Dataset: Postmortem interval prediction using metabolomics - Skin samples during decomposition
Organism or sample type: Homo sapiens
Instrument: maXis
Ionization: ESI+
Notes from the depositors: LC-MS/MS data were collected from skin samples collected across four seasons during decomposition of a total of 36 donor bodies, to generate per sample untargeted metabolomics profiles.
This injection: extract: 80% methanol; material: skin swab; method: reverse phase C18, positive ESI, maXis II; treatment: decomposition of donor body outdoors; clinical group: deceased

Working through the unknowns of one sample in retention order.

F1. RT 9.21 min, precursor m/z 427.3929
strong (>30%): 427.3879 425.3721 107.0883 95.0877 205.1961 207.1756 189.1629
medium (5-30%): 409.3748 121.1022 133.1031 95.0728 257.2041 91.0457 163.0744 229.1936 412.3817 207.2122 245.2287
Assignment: Fragments with one fitting formula: 121.1022 C9H13+. Formula: undetermined. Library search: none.

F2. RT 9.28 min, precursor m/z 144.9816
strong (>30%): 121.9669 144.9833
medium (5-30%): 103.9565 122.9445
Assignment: Tentative composition C5H2N2NaS+. This scan alone may not settle the call. Some main peaks are unassigned, so the spectrum may be mixed.

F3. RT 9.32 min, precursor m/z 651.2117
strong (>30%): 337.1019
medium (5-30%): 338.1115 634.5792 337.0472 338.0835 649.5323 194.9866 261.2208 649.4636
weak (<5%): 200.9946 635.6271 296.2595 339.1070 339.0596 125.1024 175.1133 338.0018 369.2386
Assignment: Tentative composition C36H36NaO10+. This scan alone may not settle the call.
Assigned peaks: 175.1133: C12H15O+ | 339.0596: C20H12NaO4+

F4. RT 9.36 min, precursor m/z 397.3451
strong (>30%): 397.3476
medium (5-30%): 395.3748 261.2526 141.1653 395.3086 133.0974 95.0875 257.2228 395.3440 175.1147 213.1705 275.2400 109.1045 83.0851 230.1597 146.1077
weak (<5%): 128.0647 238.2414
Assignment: Tentative composition C28H45O+. This scan alone may not settle the call.

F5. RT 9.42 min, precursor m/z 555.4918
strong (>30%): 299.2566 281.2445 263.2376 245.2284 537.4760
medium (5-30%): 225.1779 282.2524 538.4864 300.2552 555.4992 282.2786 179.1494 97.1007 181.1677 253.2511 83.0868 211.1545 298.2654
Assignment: The ion is C34H67O5+. This scan alone may not settle the call.
Assigned peaks: 83.0868: C6H11+ | 97.1007: C7H13+ | 245.2284: C18H29+ | 253.2511: C17H33O+ | 263.2376: C18H31O+ | 281.2445: C18H33O2+ | 299.2566: C18H35O3+ | 555.4992: C34H67O5+ (precursor)

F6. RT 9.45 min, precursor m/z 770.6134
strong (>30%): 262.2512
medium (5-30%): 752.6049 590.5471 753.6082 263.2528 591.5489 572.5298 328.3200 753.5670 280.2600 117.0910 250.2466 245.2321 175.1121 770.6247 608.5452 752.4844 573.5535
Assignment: Ion C44H84NO9+, likely [M+H]+ of C44H83NO9; structure open. Class: Sphingolipids.
Assigned peaks: 117.0910: C6H13O2+ | 175.1121: C12H15O+ | 262.2512: C18H32N+ | 328.3200: C20H42NO2+ | 572.5298: C34H70NO5+ (C10H14O4 lost) | 590.5471: C38H72NO3+ (C6H12O6 lost) | 591.5489: C42H71O+ (C2H13NO8 lost) | 608.5452: C41H70NO2+ (C3H14O7 lost) | 752.6049: C44H82NO8+ (H2O lost)

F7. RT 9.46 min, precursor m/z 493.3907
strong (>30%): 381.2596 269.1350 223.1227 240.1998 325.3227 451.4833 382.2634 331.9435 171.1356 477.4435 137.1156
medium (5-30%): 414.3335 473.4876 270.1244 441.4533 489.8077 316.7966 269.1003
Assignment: Tentative composition C28H54NaO5+. This scan alone may not settle the call.

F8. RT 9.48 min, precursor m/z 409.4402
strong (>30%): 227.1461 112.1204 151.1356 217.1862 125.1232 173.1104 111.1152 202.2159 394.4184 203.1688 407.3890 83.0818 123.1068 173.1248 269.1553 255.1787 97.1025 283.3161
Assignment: Fragments with one fitting formula: 111.1152 C8H15+, 97.1025 C7H13+. Formula: undetermined. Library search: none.

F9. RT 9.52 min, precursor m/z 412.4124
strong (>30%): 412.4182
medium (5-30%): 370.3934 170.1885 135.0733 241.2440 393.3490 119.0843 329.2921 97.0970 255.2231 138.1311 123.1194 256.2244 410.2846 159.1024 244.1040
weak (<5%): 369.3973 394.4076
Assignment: Tentative composition C26H54NO2+. This scan alone may not settle the call.

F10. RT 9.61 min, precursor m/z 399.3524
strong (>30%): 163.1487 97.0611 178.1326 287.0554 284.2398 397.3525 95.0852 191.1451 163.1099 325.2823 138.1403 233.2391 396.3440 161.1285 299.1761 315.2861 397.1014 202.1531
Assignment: Fragments with one fitting formula: 163.1487 C12H19+. Formula: undetermined. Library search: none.

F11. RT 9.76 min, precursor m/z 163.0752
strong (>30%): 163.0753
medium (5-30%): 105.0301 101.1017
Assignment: Tentative composition C10H11O2+. This scan alone may not settle the call.

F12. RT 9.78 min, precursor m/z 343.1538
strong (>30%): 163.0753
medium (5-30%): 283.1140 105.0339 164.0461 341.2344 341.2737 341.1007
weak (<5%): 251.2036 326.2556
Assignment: [M+H]+ of C20H22O5, probably Di(propylene glycol) dibenzoate, CC(COCC(C)OC(=O)c1ccccc1)OC(=O)c1ccccc1.
Assigned peaks: 105.0339: C7H5O+ benzoyl | 163.0753: C10H11O2+ (*CC(C)OC(=O)c1ccccc1)
Chance of each structure for C20H22O5 [M+H]+: Di(propylene glycol) dibenzoate, CC(COCC(C)OC(=O)c1ccccc1)OC(=O)c1ccccc1 (0.75) | something else (0.25)

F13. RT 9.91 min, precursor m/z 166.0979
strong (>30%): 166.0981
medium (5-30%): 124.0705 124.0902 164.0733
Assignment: The ion is C8H12N3O+. This scan alone may not settle the call.

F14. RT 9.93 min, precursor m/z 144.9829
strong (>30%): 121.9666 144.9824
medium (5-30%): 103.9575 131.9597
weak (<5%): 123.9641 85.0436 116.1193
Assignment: Tentative composition C5H2N2NaS+. This scan alone may not settle the call. Some main peaks are unassigned, so the spectrum may be mixed.

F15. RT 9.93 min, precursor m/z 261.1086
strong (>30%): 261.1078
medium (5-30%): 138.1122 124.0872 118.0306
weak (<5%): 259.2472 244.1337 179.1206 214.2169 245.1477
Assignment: The ion is C13H18NaO4+. Another ion of the same compound would help confirm this.

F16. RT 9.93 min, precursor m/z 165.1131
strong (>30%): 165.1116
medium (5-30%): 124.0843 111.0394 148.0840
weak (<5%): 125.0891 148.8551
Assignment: Tentative composition C8H13N4+. This scan alone may not settle the call.

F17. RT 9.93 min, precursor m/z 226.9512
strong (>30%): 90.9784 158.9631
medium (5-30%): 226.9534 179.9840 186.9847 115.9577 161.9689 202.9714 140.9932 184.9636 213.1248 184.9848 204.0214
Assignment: Likely inorganic or metal-containing ion.

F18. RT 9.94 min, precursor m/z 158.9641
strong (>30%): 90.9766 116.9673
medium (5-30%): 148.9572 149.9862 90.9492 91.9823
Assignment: Reads as salt cluster ion (C2H2O4Na3+). This scan alone may not settle the call.

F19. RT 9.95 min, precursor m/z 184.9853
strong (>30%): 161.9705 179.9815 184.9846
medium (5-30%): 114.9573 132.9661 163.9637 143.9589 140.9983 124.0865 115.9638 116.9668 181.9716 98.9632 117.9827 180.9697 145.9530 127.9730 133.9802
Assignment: Likely inorganic or metal-containing ion.

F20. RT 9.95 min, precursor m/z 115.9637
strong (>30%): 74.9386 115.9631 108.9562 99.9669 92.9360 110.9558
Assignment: Likely inorganic or metal-containing ion. This scan alone may not settle the call.

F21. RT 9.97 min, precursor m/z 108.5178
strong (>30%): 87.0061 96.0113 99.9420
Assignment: Likely inorganic or metal-containing ion. This scan alone may not settle the call.

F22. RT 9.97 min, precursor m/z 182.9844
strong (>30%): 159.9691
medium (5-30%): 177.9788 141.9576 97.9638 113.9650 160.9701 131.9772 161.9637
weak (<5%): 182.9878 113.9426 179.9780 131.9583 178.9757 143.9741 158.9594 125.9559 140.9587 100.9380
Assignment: Likely inorganic or metal-containing ion.

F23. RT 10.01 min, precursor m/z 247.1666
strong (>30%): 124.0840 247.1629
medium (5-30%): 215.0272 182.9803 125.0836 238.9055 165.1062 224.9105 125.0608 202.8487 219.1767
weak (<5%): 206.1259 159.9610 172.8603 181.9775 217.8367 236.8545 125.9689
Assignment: The ion is C12H19N6+. This scan alone may not settle the call. Some main peaks are unassigned, so the spectrum may be mixed.
